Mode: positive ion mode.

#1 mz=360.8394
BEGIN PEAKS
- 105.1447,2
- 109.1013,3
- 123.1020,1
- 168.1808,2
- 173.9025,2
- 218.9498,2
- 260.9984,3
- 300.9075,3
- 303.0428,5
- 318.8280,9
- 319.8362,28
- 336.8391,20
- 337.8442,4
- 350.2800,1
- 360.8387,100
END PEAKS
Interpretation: Reads as inorganic or metal-containing ion. Retention 76.5 min.

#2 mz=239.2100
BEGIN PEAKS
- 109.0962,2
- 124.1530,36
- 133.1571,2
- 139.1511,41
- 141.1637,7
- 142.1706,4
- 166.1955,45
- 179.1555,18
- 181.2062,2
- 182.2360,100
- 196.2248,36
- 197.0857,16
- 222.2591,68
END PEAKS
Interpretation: The ion is C14H27N2O+. This scan alone may not settle the call. Much of the strong signal is not assigned to this ion. Retention 77.2 min.

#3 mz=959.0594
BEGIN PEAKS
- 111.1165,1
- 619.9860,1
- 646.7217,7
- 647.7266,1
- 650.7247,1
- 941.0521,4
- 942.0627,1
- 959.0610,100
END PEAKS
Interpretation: Precursor loses H2O to 941.0521. Low-mass fragments fit 111.1165 C8H15+. No confident formula. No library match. Retention 77.0 min.

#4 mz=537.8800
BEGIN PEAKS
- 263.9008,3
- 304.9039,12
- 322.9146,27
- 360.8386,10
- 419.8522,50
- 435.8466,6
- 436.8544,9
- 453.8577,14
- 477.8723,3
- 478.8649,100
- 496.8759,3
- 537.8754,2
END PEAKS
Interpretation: Reads as inorganic or metal-containing ion. Retention 77.6 min.

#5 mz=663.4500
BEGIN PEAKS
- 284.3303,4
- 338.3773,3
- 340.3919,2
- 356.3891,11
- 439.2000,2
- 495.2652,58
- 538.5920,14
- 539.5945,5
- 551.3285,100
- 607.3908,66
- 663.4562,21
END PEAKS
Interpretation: [M+H]+ of C42H63O4P; probably Tris(2,4-di-tert-butylphenyl)phosphate, CC(C)(C)c1ccc(OP(=O)(Oc2ccc(C(C)(C)C)cc2C(C)(C)C)Oc2ccc(C(C)(C)C)cc2C(C)(C)C)c(C(C)(C)C)c1 or a near isomer. Class: Organic phosphoric acids and derivatives. Retention 76.6 min.
Peak assignments: 495.2652 = C30H40O4P+ | 551.3285 = C34H48O4P+ | 607.3908 = C38H56O4P+ | 663.4562 = C42H64O4P+ (precursor)
Ranked candidates for C42H63O4P [M+H]+: Tris(2,4-di-tert-butylphenyl)phosphate, CC(C)(C)c1ccc(OP(=O)(Oc2ccc(C(C)(C)C)cc2C(C)(C)C)Oc2ccc(C(C)(C)C)cc2C(C)(C)C)c(C(C)(C)C)c1, p=0.38 | not listed, p=0.62

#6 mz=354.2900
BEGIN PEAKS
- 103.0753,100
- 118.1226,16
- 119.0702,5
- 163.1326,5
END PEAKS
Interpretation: Low-mass fragments fit 119.0702 C5H11O3+, 118.1226 C6H16NO+. No confident formula. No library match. Retention 77.3 min.

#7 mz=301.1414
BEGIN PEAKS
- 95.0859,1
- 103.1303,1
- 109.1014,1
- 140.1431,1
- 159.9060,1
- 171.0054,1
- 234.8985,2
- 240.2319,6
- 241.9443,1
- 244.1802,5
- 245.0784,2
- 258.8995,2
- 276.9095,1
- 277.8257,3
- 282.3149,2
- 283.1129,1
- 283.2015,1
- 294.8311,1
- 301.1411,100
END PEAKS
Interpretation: Precursor loses C4H8 to 245.0784. Low-mass fragments fit 140.1431 C9H18N+, 109.1014 C8H13+, 95.0859 C7H11+. No confident formula. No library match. Retention 76.8 min.

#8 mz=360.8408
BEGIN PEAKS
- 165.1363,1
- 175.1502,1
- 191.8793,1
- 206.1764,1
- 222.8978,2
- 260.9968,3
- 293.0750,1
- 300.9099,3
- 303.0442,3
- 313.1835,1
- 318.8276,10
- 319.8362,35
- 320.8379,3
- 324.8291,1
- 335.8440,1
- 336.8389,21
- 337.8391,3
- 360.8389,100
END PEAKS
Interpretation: Reads as inorganic or metal-containing ion. Retention 77.8 min.

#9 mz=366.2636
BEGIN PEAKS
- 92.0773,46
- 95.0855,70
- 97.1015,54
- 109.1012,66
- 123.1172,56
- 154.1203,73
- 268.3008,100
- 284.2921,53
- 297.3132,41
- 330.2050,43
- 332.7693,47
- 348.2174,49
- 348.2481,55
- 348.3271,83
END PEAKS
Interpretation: Ion formula probably C21H36NO4+. This scan alone may not settle the call. Retention 76.9 min.

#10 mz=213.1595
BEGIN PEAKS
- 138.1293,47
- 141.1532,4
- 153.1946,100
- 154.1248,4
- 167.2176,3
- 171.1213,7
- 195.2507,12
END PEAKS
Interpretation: Ion formula probably C11H21N2O2+. Much of the strong signal is not assigned to this ion. Retention 77.3 min.

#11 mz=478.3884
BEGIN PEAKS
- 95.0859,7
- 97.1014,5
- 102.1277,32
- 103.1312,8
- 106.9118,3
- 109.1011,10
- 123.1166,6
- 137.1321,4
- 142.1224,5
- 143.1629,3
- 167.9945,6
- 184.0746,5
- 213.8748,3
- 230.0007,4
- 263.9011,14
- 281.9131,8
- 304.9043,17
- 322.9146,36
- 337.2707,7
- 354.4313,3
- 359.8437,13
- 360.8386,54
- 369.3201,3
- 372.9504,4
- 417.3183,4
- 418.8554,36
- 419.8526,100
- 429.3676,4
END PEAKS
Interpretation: Low-mass fragments fit 123.1166 C9H15+, 109.1011 C8H13+, 102.1277 C6H16N+, 95.0859 C7H11+. No confident formula. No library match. Retention 77.0 min.

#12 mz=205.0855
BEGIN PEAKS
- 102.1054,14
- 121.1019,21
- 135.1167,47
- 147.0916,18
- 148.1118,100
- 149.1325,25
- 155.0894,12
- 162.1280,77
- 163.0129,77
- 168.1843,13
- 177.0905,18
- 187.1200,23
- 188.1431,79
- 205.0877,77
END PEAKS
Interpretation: Ion formula probably C12H13O3+. This scan alone may not settle the call. Retention 77.1 min.

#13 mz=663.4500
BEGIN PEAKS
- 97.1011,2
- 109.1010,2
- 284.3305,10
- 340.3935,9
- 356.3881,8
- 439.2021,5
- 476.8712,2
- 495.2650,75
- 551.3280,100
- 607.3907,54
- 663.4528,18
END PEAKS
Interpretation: [M+H]+ of C42H63O4P, probably Tris(2,4-di-tert-butylphenyl)phosphate, CC(C)(C)c1ccc(OP(=O)(Oc2ccc(C(C)(C)C)cc2C(C)(C)C)Oc2ccc(C(C)(C)C)cc2C(C)(C)C)c(C(C)(C)C)c1. Class: Organic phosphoric acids and derivatives. Retention 77.7 min.
Peak assignments: 439.2021 = C26H32O4P+ | 495.2650 = C30H40O4P+ | 551.3280 = C34H48O4P+ | 607.3907 = C38H56O4P+ | 663.4528 = C42H64O4P+ (precursor)
Ranked candidates for C42H63O4P [M+H]+: Tris(2,4-di-tert-butylphenyl)phosphate, CC(C)(C)c1ccc(OP(=O)(Oc2ccc(C(C)(C)C)cc2C(C)(C)C)Oc2ccc(C(C)(C)C)cc2C(C)(C)C)c(C(C)(C)C)c1, p=0.78 | tris(3,5-ditert-butylphenyl) phosphate, CC(C)(C)c1cc(OP(=O)(Oc2cc(C(C)(C)C)cc(C(C)(C)C)c2)Oc2cc(C(C)(C)C)cc(C(C)(C)C)c2)cc(C(C)(C)C)c1, p=0.04 | not listed, p=0.18

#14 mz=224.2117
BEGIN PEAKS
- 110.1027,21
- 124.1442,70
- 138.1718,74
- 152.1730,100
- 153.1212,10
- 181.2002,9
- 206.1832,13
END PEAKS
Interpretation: The ion is C13H26N3+. This scan alone may not settle the call. Much of the strong signal is not assigned to this ion. Retention 77.0 min.

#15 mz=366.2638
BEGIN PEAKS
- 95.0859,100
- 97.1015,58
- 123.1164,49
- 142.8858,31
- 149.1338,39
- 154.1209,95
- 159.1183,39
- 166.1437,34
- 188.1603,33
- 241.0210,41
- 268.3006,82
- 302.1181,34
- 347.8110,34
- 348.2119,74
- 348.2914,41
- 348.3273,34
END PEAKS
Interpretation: Ion formula probably C21H36NO4+. Retention 78.0 min.

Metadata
Organism: Homo sapiens
Acquired on: LTQ Orbitrap Velos
Run details: treatment: mock infection; material: primary human airway epithelial cells; time: 0 h; method: lipidomics LC-MS/MS positive mode, HSS T3 column, LTQ Orbitrap Velos
Title: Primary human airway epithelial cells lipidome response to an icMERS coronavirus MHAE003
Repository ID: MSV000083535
